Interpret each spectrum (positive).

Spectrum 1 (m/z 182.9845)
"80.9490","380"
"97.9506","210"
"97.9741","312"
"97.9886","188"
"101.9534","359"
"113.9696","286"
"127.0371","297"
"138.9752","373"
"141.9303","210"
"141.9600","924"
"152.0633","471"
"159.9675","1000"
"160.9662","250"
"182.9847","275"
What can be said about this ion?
Likely inorganic or metal-containing ion. This scan alone may not settle the call. Estimated probability 0.78. Elutes at 5.9 min.

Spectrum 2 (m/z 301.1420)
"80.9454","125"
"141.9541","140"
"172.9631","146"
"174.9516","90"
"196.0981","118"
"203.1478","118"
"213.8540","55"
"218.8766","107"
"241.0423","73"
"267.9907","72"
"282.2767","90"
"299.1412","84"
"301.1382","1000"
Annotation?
The ion is C16H22NaO4+. This ion alone may not settle the call. Elutes at 6.3 min.

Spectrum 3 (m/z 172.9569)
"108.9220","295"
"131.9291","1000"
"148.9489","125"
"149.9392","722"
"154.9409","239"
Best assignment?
Likely inorganic or metal-containing ion. This scan alone may not settle the call. Estimated probability 0.78. Elutes at 6.3 min.

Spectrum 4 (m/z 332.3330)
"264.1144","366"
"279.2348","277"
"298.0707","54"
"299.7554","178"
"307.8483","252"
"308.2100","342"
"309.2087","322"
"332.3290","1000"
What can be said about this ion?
Best ion formula, uncertain: C23H42N+. This scan alone may not settle the call. Elutes at 6.4 min.

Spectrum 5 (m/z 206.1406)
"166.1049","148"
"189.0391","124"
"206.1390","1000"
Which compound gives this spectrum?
Best ion formula, uncertain: C9H20NO4+. This scan alone may not settle the call. Elutes at 6.5 min.

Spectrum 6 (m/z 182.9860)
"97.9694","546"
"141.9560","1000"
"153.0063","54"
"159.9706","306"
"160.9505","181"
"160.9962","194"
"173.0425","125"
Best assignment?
Likely inorganic or metal-containing ion. This scan alone may not settle the call. Estimated probability 0.76. Elutes at 6.6 min.

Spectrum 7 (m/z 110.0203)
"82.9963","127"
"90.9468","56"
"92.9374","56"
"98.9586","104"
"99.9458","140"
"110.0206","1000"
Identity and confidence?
Reads as magnesium adduct ion (MgC2H7O2Na+). This scan alone may not settle the call. Estimated probability 0.78. Elutes at 6.7 min.

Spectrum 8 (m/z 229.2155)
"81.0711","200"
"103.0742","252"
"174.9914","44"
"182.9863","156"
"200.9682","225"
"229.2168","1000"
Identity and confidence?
Ion C14H29O2+, likely [M+H]+ of C14H28O2; structure open. Estimated probability 0.77. Elutes at 7.0 min.
Peak assignments: m/z 81.0711 C6H9+; m/z 103.0742 C5H11O2+; m/z 229.2168 C14H29O2+ (precursor)
Chance of each structure for C14H28O2 [M+H]+: Dodecyl acetate, CCCCCCCCCCCCOC(C)=O: 0.33; 7-methyloctyl 3-methylbutanoate, CC(C)CCCCCCOC(=O)CC(C)C: 0.06; Nonyl isovalerate, CCCCCCCCCOC(=O)CC(C)C: 0.05; 7-methyloctyl pentanoate, CCCCC(=O)OCCCCCCC(C)C: 0.04; none of these: 0.52

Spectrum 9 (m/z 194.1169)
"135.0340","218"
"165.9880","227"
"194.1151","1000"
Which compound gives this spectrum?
Best ion formula, uncertain: C11H16NO2+. This scan alone may not settle the call. Elutes at 7.0 min.

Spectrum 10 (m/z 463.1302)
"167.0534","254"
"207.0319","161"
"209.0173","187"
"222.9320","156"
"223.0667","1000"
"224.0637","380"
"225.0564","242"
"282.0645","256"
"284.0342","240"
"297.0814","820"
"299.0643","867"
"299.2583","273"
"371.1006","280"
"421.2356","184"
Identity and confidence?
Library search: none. Candidate ion formulas, none certain: C16H23N4O12+ (83% of fragment height). Elutes at 7.1 min.

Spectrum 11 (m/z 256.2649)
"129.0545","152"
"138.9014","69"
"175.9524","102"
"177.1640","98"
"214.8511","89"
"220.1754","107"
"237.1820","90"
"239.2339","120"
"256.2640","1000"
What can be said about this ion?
Best ion formula, uncertain: C16H34NO+. This scan alone may not settle the call. Elutes at 7.1 min.

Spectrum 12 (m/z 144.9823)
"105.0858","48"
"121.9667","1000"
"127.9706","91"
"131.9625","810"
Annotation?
Best ion formula, uncertain: C5H2N2NaS+. This scan alone may not settle the call. Much of the strong signal is not assigned to this ion. Elutes at 7.2 min.

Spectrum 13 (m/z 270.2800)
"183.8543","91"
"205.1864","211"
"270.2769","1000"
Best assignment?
Best ion formula, uncertain: C17H36NO+. This scan alone may not settle the call. Elutes at 7.3 min.

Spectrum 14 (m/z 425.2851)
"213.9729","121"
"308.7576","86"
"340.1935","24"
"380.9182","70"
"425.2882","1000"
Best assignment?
Best ion formula, uncertain: C22H42NaO6+. This ion alone may not settle the call. Elutes at 7.4 min.

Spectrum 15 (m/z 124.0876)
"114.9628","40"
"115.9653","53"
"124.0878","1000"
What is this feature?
Best ion formula, uncertain: C6H10N3+. This scan alone may not settle the call. Elutes at 7.5 min.

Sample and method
Instrument: maXis
Preparation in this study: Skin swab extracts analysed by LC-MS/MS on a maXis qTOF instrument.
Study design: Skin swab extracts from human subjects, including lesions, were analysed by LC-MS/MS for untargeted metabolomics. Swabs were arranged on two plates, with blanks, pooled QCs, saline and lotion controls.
Run type: pooled QC
Data set: skin swabs
